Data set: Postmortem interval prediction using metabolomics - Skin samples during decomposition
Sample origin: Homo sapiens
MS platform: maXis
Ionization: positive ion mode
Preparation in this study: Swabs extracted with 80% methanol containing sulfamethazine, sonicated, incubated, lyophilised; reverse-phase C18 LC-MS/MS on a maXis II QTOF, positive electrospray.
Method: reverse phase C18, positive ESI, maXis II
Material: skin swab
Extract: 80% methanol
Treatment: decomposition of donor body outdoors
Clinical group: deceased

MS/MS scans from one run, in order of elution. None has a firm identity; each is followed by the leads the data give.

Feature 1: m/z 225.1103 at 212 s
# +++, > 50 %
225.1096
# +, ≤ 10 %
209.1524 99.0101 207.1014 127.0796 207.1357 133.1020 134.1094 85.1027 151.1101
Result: Ion formula C12H17O4+; adduct and structure open. A better scan would help confirm this.

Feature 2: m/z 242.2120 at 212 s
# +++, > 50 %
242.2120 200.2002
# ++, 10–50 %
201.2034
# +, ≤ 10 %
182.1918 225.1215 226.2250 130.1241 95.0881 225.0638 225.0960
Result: Likely formula C14H27NO2 ([M+H]+, ion C14H28NO2+). Estimated probability 0.83.
Peaks: 182.1918: C12H24N+ (loss of C2H4O2) | 200.2002: C12H26NO+ (loss of C2H2O) | 242.2120: precursor
Candidates for C14H27NO2 [M+H]+, with the chance of each: 0.20 N-(11-oxododecyl)acetamide, CC(=O)CCCCCCCCCCNC(C)=O | 0.10 N-(10-oxododecyl)acetamide, CCC(=O)CCCCCCCCCNC(C)=O | 0.08 N-(8-oxododecyl)acetamide, CCCCC(=O)CCCCCCCNC(C)=O | 0.62 not listed

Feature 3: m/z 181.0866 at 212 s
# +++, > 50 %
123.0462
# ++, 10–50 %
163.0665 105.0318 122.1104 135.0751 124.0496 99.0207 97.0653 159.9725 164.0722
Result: Ion formula probably C10H13O3+. A better scan would help confirm this. Much of the strong signal is not assigned to this ion.

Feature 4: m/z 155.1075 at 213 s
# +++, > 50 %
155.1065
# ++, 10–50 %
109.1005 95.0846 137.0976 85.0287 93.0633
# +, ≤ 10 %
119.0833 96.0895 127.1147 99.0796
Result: Likely formula C9H14O2 ([M+H]+, ion C9H15O2+). Class: Lactones. A better scan would help confirm this. Estimated probability 0.92.
Peaks: 85.0287: C4H5O2+ (loss of C5H10) | 95.0846: C7H11+ (loss of C2H4O2) | 99.0796: C6H11O+ (loss of C3H4O) | 109.1005: C8H13+ (loss of CH2O2) | 137.0976: C9H13O+ (loss of H2O) | 155.1065: precursor
Candidates for C9H14O2 [M+H]+, with the chance of each: 0.30 Octahydrocoumarin, trans-(-)-, O=C1CCC2CCCCC2O1 | 0.16 5-pent-1-enyloxolan-2-one, CCCC=CC1CCC(=O)O1 | 0.04 5-(3-methylbut-1-enyl)oxolan-2-one, CC(C)C=CC1CCC(=O)O1 | 0.03 5-(2,2-dimethylcyclopropyl)oxolan-2-one, CC1(C)CC1C1CCC(=O)O1 | 0.47 not listed

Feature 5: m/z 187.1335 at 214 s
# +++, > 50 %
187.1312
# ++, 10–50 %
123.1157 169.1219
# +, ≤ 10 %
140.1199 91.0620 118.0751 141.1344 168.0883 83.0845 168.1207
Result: Ion formula probably C10H19O3+. Estimated probability 0.63.
Peaks: 83.0845: C6H11+ (loss of C4H8O3) | 123.1157: C9H15+ (loss of CH2O2 + H2O) | 169.1219: C10H17O2+ (loss of H2O) | 187.1312: precursor
Candidates for C10H18O3 [M+H]+, with the chance of each: 0.12 3-(hydroxymethyl)-2,6-dimethylhept-3-enoic acid, CC(C)CC=C(CO)C(C)C(=O)O | 0.04 2,5-diethyl-3-methyloxolane-3-carboxylic acid, CCC1CC(C)(C(=O)O)C(CC)O1 | 0.04 3-butyl-6-hydroxyoxepan-2-one, CCCCC1CCC(O)COC1=O | 0.80 not listed

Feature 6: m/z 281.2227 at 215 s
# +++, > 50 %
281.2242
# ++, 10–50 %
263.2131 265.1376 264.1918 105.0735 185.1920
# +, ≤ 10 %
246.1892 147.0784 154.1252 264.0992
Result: Ion formula probably C16H29N2O2+.

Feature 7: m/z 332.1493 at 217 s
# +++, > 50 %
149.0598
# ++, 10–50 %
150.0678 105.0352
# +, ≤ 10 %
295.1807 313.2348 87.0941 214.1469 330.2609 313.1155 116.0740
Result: Ion formula probably C18H22NO5+. Estimated probability 0.60.
Peaks: 105.0352: C7H5O+ | 149.0598: C9H9O2+ (loss of C9H13NO3)

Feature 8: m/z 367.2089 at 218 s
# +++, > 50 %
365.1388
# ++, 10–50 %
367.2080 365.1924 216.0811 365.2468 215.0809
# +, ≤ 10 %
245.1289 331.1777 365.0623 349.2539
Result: Ion formula probably C18H32NaO6+. This spectrum alone may not be enough to confirm it.

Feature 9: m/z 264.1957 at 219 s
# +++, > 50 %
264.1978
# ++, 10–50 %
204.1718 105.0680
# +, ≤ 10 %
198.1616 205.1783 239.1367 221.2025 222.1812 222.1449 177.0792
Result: Ion formula probably C16H26NO2+.

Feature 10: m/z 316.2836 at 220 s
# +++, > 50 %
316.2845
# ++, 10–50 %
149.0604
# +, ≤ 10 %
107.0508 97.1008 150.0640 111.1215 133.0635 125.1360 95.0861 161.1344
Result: Ion formula probably C18H38NO3+.

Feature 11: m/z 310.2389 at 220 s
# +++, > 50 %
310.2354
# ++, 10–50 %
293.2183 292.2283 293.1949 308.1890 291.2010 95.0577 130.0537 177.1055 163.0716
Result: Ion formula probably C18H32NO3+. A better scan would help confirm this.

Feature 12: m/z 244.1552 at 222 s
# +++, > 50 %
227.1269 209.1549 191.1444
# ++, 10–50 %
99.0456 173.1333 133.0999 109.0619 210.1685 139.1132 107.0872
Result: Ion formula probably C12H22NO4+. A better scan would help confirm this.

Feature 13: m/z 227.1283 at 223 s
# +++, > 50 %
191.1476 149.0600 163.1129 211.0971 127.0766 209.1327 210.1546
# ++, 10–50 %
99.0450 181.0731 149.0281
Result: Precursor loses CH2O2 + H2O to 163.1129.

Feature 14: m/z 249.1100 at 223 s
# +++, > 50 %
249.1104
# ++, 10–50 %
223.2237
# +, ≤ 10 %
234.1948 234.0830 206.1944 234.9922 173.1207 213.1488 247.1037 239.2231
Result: Ion formula probably C12H18NaO4+. This ion alone may not settle the call.

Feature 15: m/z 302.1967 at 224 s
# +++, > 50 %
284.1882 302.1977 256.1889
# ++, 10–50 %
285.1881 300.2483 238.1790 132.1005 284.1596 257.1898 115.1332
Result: Ion formula probably C15H28NO5+. A better scan would help confirm this.
